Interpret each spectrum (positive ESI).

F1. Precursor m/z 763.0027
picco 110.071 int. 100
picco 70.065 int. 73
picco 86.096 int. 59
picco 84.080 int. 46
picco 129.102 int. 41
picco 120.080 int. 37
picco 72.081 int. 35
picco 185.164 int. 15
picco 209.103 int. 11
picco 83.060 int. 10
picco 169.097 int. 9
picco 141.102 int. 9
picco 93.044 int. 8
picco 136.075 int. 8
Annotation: Fragments with one fitting formula: 129.102 C6H13N2O+, 120.080 C8H10N+, 110.071 C5H8N3+, 86.096 C5H12N+, 84.080 C5H10N+, 83.060 C4H7N2+, 72.081 C4H10N+, 70.065 C4H8N+. Commonly read as 120.080 (phenylalanine immonium), 110.071 (histidine immonium), 86.096 (leucine or isoleucine immonium), though other structures fit. The spectrum may be mixed. RT = 7.4 min Energy setting: 35.

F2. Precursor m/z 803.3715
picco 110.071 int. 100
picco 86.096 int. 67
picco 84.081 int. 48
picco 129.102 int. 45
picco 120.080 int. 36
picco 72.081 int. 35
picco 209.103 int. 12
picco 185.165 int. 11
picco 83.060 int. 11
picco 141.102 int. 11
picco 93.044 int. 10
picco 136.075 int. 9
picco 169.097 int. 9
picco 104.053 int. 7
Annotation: Fragments with one fitting formula: 141.102 C7H13N2O+, 129.102 C6H13N2O+, 120.080 C8H10N+, 110.071 C5H8N3+, 86.096 C5H12N+, 84.081 C5H10N+, 83.060 C4H7N2+, 72.081 C4H10N+. Commonly read as 120.080 (phenylalanine immonium), 110.071 (histidine immonium), 86.096 (leucine or isoleucine immonium), though other structures fit. The spectrum may be mixed. RT = 7.4 min Energy setting: 35.

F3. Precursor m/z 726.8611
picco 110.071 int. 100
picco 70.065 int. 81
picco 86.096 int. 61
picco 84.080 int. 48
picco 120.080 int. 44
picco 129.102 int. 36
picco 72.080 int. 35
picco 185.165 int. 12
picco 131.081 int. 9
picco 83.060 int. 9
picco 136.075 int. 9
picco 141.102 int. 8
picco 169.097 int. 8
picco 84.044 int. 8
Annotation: Fragments with one fitting formula: 131.081 C5H11N2O2+, 129.102 C6H13N2O+, 120.080 C8H10N+, 110.071 C5H8N3+, 86.096 C5H12N+, 84.080 C5H10N+, 72.080 C4H10N+, 70.065 C4H8N+. Commonly read as 120.080 (phenylalanine immonium), 110.071 (histidine immonium), 86.096 (leucine or isoleucine immonium), though other structures fit. The spectrum may be mixed. RT = 7.4 min Energy setting: 35.

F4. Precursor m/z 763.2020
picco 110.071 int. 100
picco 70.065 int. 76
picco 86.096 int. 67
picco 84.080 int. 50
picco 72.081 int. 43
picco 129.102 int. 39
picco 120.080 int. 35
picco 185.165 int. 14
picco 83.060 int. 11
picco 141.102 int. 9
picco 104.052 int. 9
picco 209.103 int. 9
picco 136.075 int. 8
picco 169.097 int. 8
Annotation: Fragments with one fitting formula: 129.102 C6H13N2O+, 120.080 C8H10N+, 110.071 C5H8N3+, 86.096 C5H12N+, 84.080 C5H10N+, 83.060 C4H7N2+, 72.081 C4H10N+, 70.065 C4H8N+. Commonly read as 120.080 (phenylalanine immonium), 110.071 (histidine immonium), 86.096 (leucine or isoleucine immonium), though other structures fit. The spectrum may be mixed. RT = 7.4 min Energy setting: 35.

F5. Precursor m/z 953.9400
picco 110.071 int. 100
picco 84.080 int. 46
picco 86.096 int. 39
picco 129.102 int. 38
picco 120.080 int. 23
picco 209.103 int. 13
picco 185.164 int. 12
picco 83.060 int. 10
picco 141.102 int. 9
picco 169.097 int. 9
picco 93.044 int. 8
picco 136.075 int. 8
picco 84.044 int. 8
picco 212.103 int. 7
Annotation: Fragments with one fitting formula: 169.097 C8H13N2O2+, 141.102 C7H13N2O+, 129.102 C6H13N2O+, 120.080 C8H10N+, 110.071 C5H8N3+, 86.096 C5H12N+, 84.080 C5H10N+, 83.060 C4H7N2+. Commonly read as 120.080 (phenylalanine immonium), 110.071 (histidine immonium), 86.096 (leucine or isoleucine immonium), though other structures fit. The spectrum may be mixed. RT = 7.4 min Energy setting: 35.

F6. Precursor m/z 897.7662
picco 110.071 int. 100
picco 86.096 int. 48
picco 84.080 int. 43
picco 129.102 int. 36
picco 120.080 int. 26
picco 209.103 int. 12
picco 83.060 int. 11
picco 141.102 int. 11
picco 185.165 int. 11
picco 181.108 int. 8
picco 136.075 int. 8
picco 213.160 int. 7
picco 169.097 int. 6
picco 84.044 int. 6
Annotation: Fragments with one fitting formula: 141.102 C7H13N2O+, 136.075 C8H10NO+, 129.102 C6H13N2O+, 120.080 C8H10N+, 110.071 C5H8N3+, 86.096 C5H12N+, 84.080 C5H10N+, 83.060 C4H7N2+. Commonly read as 120.080 (phenylalanine immonium), 110.071 (histidine immonium), 86.096 (leucine or isoleucine immonium), though other structures fit. The spectrum may be mixed. RT = 7.4 min Energy setting: 35.

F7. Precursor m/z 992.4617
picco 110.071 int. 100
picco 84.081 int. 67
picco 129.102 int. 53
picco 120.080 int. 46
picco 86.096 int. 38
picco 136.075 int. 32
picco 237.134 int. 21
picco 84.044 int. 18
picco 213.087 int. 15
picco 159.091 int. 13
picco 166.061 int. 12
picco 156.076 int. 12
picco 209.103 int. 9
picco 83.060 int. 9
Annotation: Fragments with one fitting formula: 159.091 C10H11N2+, 136.075 C8H10NO+, 129.102 C6H13N2O+, 120.080 C8H10N+, 110.071 C5H8N3+, 86.096 C5H12N+, 84.081 C5H10N+, 84.044 C4H6NO+. Commonly read as 136.075 (tyrosine immonium), 120.080 (phenylalanine immonium), 110.071 (histidine immonium), though other structures fit. The spectrum may be mixed. RT = 7.4 min Energy setting: 35.

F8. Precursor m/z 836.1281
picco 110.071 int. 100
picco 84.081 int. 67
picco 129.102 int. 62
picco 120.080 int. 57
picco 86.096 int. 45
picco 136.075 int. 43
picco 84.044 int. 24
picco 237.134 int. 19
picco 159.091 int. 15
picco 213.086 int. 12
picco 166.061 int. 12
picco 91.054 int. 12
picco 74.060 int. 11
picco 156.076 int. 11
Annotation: Fragments with one fitting formula: 159.091 C10H11N2+, 136.075 C8H10NO+, 129.102 C6H13N2O+, 120.080 C8H10N+, 110.071 C5H8N3+, 86.096 C5H12N+, 84.081 C5H10N+, 84.044 C4H6NO+. Commonly read as 159.091 (tryptophan immonium), 136.075 (tyrosine immonium), 120.080 (phenylalanine immonium), though other structures fit. The spectrum may be mixed. RT = 7.4 min Energy setting: 35.

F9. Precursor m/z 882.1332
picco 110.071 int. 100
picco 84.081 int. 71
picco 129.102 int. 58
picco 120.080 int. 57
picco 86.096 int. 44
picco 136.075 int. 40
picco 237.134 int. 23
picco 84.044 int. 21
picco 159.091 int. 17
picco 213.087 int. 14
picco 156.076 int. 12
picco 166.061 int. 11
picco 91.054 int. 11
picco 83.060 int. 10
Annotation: Likely multiply charged ion. Another ion of the same compound would help confirm this. Estimated probability 0.90. The spectrum may be mixed. RT = 7.4 min Energy setting: 35.

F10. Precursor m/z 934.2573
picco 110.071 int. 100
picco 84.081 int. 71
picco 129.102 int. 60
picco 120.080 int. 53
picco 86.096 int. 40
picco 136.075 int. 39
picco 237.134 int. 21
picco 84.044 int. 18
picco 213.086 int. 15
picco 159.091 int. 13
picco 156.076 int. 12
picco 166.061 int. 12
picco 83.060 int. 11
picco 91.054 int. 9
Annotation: Fragments with one fitting formula: 159.091 C10H11N2+, 136.075 C8H10NO+, 129.102 C6H13N2O+, 120.080 C8H10N+, 110.071 C5H8N3+, 86.096 C5H12N+, 84.081 C5H10N+, 84.044 C4H6NO+. Commonly read as 136.075 (tyrosine immonium), 120.080 (phenylalanine immonium), 110.071 (histidine immonium), though other structures fit. The spectrum may be mixed. RT = 7.4 min Energy setting: 35.

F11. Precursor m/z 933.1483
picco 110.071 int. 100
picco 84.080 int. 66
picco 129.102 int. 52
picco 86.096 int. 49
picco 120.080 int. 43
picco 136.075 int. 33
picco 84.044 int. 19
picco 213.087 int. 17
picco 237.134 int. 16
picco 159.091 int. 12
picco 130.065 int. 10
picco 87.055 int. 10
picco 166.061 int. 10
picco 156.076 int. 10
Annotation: Fragments with one fitting formula: 159.091 C10H11N2+, 136.075 C8H10NO+, 129.102 C6H13N2O+, 120.080 C8H10N+, 110.071 C5H8N3+, 86.096 C5H12N+, 84.080 C5H10N+, 84.044 C4H6NO+. Commonly read as 136.075 (tyrosine immonium), 120.080 (phenylalanine immonium), 110.071 (histidine immonium), though other structures fit. The spectrum may be mixed. RT = 7.4 min Energy setting: 35.

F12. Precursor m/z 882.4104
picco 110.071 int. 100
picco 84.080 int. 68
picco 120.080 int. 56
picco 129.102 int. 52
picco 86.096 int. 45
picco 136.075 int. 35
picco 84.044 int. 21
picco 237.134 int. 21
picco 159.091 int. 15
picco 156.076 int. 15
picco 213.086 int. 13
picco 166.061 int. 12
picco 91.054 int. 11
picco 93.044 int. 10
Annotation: Fragments with one fitting formula: 159.091 C10H11N2+, 136.075 C8H10NO+, 129.102 C6H13N2O+, 120.080 C8H10N+, 110.071 C5H8N3+, 86.096 C5H12N+, 84.080 C5H10N+, 84.044 C4H6NO+. Commonly read as 136.075 (tyrosine immonium), 120.080 (phenylalanine immonium), 110.071 (histidine immonium), though other structures fit. The spectrum may be mixed. RT = 7.4 min Energy setting: 35.

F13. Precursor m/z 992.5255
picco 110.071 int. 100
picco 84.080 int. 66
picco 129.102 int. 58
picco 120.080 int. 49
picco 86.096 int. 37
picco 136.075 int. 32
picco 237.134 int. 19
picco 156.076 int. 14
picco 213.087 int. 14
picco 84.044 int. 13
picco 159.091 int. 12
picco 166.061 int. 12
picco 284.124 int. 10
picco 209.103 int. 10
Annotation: Fragments with one fitting formula: 156.076 C6H10N3O2+, 136.075 C8H10NO+, 129.102 C6H13N2O+, 120.080 C8H10N+, 110.071 C5H8N3+, 86.096 C5H12N+, 84.080 C5H10N+, 84.044 C4H6NO+. Commonly read as 136.075 (tyrosine immonium), 120.080 (phenylalanine immonium), 110.071 (histidine immonium), though other structures fit. The spectrum may be mixed. RT = 7.5 min Energy setting: 35.

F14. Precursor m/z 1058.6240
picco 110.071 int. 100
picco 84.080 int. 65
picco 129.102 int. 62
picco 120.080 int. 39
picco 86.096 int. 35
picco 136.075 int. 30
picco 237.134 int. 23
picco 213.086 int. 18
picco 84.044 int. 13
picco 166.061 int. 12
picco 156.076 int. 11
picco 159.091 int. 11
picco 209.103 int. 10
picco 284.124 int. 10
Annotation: Fragments with one fitting formula: 156.076 C6H10N3O2+, 136.075 C8H10NO+, 129.102 C6H13N2O+, 120.080 C8H10N+, 110.071 C5H8N3+, 86.096 C5H12N+, 84.080 C5H10N+, 84.044 C4H6NO+. Commonly read as 136.075 (tyrosine immonium), 120.080 (phenylalanine immonium), 110.071 (histidine immonium), though other structures fit. The spectrum may be mixed. RT = 7.5 min Energy setting: 35.

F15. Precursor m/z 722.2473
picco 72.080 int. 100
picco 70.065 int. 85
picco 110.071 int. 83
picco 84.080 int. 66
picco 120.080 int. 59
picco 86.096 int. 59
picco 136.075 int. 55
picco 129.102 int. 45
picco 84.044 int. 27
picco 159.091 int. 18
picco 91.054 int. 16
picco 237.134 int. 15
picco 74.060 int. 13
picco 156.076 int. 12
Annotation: Fragments with one fitting formula: 136.075 C8H10NO+, 129.102 C6H13N2O+, 120.080 C8H10N+, 110.071 C5H8N3+, 86.096 C5H12N+, 84.080 C5H10N+, 72.080 C4H10N+, 70.065 C4H8N+. Commonly read as 136.075 (tyrosine immonium), 120.080 (phenylalanine immonium), 110.071 (histidine immonium), though other structures fit. RT = 7.5 min Energy setting: 35.

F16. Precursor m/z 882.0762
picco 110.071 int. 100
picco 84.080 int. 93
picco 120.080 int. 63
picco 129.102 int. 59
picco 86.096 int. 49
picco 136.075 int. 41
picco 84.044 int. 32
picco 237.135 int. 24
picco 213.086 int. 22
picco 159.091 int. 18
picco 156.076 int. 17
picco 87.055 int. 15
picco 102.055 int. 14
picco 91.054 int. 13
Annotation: Likely multiply charged ion. Another ion of the same compound would help confirm this. Estimated probability 0.90. The spectrum may be mixed. RT = 7.5 min Energy setting: 35.

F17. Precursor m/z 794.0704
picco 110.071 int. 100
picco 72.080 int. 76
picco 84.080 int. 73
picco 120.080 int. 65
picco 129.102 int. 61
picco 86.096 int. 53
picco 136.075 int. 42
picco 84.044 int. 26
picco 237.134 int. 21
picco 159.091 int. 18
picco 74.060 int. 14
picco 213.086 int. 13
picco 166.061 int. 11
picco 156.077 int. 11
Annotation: Fragments with one fitting formula: 136.075 C8H10NO+, 129.102 C6H13N2O+, 120.080 C8H10N+, 110.071 C5H8N3+, 86.096 C5H12N+, 84.080 C5H10N+, 84.044 C4H6NO+, 72.080 C4H10N+. Commonly read as 136.075 (tyrosine immonium), 120.080 (phenylalanine immonium), 110.071 (histidine immonium), though other structures fit. The spectrum may be mixed. RT = 7.5 min Energy setting: 35.

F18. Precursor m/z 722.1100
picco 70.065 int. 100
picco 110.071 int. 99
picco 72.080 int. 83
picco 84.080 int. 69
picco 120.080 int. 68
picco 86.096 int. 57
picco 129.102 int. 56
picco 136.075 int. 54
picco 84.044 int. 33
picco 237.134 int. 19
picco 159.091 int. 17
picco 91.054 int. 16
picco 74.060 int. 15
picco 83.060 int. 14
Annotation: Fragments with one fitting formula: 136.075 C8H10NO+, 129.102 C6H13N2O+, 120.080 C8H10N+, 110.071 C5H8N3+, 86.096 C5H12N+, 84.080 C5H10N+, 72.080 C4H10N+, 70.065 C4H8N+. Commonly read as 136.075 (tyrosine immonium), 120.080 (phenylalanine immonium), 110.071 (histidine immonium), though other structures fit. The spectrum may be mixed. RT = 7.5 min Energy setting: 35.

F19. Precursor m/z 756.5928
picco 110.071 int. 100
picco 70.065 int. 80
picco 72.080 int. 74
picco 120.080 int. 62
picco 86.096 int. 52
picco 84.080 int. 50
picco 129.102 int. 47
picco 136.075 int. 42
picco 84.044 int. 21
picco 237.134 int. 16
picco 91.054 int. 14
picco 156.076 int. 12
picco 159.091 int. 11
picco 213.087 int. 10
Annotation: Fragments with one fitting formula: 136.075 C8H10NO+, 129.102 C6H13N2O+, 120.080 C8H10N+, 110.071 C5H8N3+, 86.096 C5H12N+, 84.080 C5H10N+, 72.080 C4H10N+, 70.065 C4H8N+. Commonly read as 136.075 (tyrosine immonium), 120.080 (phenylalanine immonium), 110.071 (histidine immonium), though other structures fit. The spectrum may be mixed. RT = 7.5 min Energy setting: 35.

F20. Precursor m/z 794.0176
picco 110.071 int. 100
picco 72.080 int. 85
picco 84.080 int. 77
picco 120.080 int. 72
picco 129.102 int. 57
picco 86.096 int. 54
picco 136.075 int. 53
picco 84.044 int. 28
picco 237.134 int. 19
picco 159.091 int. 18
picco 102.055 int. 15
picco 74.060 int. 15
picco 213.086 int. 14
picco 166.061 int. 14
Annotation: Fragments with one fitting formula: 136.075 C8H10NO+, 129.102 C6H13N2O+, 120.080 C8H10N+, 110.071 C5H8N3+, 86.096 C5H12N+, 84.080 C5H10N+, 84.044 C4H6NO+, 72.080 C4H10N+. Commonly read as 136.075 (tyrosine immonium), 120.080 (phenylalanine immonium), 110.071 (histidine immonium), though other structures fit. RT = 7.5 min Energy setting: 35.

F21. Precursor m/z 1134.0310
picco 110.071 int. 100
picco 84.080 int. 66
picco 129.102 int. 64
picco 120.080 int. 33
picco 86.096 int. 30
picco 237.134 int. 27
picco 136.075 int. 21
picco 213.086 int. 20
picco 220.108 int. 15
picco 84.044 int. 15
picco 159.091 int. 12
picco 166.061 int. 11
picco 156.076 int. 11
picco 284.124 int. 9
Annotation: Fragments with one fitting formula: 159.091 C10H11N2+, 136.075 C8H10NO+, 129.102 C6H13N2O+, 120.080 C8H10N+, 110.071 C5H8N3+, 86.096 C5H12N+, 84.080 C5H10N+, 84.044 C4H6NO+. Commonly read as 136.075 (tyrosine immonium), 120.080 (phenylalanine immonium), 110.071 (histidine immonium), though other structures fit. The spectrum may be mixed. RT = 7.5 min Energy setting: 35.

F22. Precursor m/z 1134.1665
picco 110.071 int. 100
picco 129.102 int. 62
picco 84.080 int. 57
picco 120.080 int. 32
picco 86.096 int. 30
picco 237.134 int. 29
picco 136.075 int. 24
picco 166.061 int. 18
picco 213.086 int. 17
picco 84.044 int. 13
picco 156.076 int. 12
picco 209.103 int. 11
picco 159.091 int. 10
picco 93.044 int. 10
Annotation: Fragments with one fitting formula: 156.076 C6H10N3O2+, 136.075 C8H10NO+, 129.102 C6H13N2O+, 120.080 C8H10N+, 110.071 C5H8N3+, 86.096 C5H12N+, 84.080 C5H10N+, 84.044 C4H6NO+. Commonly read as 136.075 (tyrosine immonium), 120.080 (phenylalanine immonium), 110.071 (histidine immonium), though other structures fit. The spectrum may be mixed. RT = 7.5 min Energy setting: 35.

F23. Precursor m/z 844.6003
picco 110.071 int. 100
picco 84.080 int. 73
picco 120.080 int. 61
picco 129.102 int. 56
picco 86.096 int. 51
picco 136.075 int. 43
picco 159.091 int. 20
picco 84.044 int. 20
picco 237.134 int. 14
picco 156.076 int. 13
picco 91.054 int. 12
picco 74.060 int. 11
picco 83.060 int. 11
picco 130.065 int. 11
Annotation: Fragments with one fitting formula: 159.091 C10H11N2+, 136.075 C8H10NO+, 129.102 C6H13N2O+, 120.080 C8H10N+, 110.071 C5H8N3+, 86.096 C5H12N+, 84.080 C5H10N+, 84.044 C4H6NO+. Commonly read as 159.091 (tryptophan immonium), 136.075 (tyrosine immonium), 120.080 (phenylalanine immonium), though other structures fit. The spectrum may be mixed. RT = 7.5 min Energy setting: 35.

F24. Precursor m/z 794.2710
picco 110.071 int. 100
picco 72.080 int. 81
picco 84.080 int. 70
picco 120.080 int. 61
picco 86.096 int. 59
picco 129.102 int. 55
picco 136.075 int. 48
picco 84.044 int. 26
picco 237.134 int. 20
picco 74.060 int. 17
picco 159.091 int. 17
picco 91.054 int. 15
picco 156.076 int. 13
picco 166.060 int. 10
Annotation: Fragments with one fitting formula: 136.075 C8H10NO+, 129.102 C6H13N2O+, 120.080 C8H10N+, 110.071 C5H8N3+, 86.096 C5H12N+, 84.080 C5H10N+, 84.044 C4H6NO+, 72.080 C4H10N+. Commonly read as 136.075 (tyrosine immonium), 120.080 (phenylalanine immonium), 110.071 (histidine immonium), though other structures fit. The spectrum may be mixed. RT = 7.5 min Energy setting: 35.

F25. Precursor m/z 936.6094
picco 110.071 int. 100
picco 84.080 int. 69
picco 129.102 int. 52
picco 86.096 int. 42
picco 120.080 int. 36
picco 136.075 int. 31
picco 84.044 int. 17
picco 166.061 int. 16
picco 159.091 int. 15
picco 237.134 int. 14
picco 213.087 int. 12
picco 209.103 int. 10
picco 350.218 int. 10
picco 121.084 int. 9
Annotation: Fragments with one fitting formula: 159.091 C10H11N2+, 136.075 C8H10NO+, 129.102 C6H13N2O+, 120.080 C8H10N+, 110.071 C5H8N3+, 86.096 C5H12N+, 84.080 C5H10N+, 84.044 C4H6NO+. Commonly read as 136.075 (tyrosine immonium), 120.080 (phenylalanine immonium), 110.071 (histidine immonium), though other structures fit. The spectrum may be mixed. RT = 7.5 min Energy setting: 35.

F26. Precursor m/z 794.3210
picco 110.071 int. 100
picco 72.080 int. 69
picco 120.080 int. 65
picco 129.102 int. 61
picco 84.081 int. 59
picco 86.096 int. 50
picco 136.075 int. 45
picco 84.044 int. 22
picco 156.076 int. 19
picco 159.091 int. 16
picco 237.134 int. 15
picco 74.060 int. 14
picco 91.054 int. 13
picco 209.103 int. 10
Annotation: Fragments with one fitting formula: 136.075 C8H10NO+, 129.102 C6H13N2O+, 120.080 C8H10N+, 110.071 C5H8N3+, 86.096 C5H12N+, 84.081 C5H10N+, 84.044 C4H6NO+, 72.080 C4H10N+. Commonly read as 136.075 (tyrosine immonium), 120.080 (phenylalanine immonium), 110.071 (histidine immonium), though other structures fit. The spectrum may be mixed. RT = 7.5 min Energy setting: 35.

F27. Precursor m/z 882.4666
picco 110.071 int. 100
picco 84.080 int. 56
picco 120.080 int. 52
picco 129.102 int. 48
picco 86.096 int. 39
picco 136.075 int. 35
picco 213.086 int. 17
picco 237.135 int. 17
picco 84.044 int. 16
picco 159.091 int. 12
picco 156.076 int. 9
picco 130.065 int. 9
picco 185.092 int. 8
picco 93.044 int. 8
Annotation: Fragments with one fitting formula: 159.091 C10H11N2+, 136.075 C8H10NO+, 129.102 C6H13N2O+, 120.080 C8H10N+, 110.071 C5H8N3+, 86.096 C5H12N+, 84.080 C5H10N+, 84.044 C4H6NO+. Commonly read as 136.075 (tyrosine immonium), 120.080 (phenylalanine immonium), 110.071 (histidine immonium), though other structures fit. The spectrum may be mixed. RT = 7.5 min Energy setting: 35.

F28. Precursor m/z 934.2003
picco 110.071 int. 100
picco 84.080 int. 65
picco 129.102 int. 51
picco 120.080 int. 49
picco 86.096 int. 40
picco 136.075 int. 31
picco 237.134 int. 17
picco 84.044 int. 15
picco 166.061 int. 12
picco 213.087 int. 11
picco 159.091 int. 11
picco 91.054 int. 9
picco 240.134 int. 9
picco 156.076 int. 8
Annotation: Fragments with one fitting formula: 159.091 C10H11N2+, 136.075 C8H10NO+, 129.102 C6H13N2O+, 120.080 C8H10N+, 110.071 C5H8N3+, 86.096 C5H12N+, 84.080 C5H10N+, 84.044 C4H6NO+. Commonly read as 136.075 (tyrosine immonium), 120.080 (phenylalanine immonium), 110.071 (histidine immonium), though other structures fit. The spectrum may be mixed. RT = 7.6 min Energy setting: 35.

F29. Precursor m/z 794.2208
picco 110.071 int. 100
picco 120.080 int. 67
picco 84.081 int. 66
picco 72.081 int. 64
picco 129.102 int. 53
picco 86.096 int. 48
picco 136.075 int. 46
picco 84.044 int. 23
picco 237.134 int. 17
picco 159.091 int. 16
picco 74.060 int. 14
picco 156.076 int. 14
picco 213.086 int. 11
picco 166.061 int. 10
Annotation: Fragments with one fitting formula: 136.075 C8H10NO+, 129.102 C6H13N2O+, 120.080 C8H10N+, 110.071 C5H8N3+, 86.096 C5H12N+, 84.081 C5H10N+, 84.044 C4H6NO+, 72.081 C4H10N+. Commonly read as 136.075 (tyrosine immonium), 120.080 (phenylalanine immonium), 110.071 (histidine immonium), though other structures fit. RT = 7.6 min Energy setting: 35.

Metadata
Organism or sample type: Homo sapiens
MS platform: Thermo Orbitrap Fusion Lumos Tribrid
Treatment: CD19 CAR T cell therapy
Method: reversed-phase positive
Clinical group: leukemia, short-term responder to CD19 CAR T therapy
Material: bone marrow serum
Time: day 28 after CAR T infusion
Sample: outcome: Short term responders
Project: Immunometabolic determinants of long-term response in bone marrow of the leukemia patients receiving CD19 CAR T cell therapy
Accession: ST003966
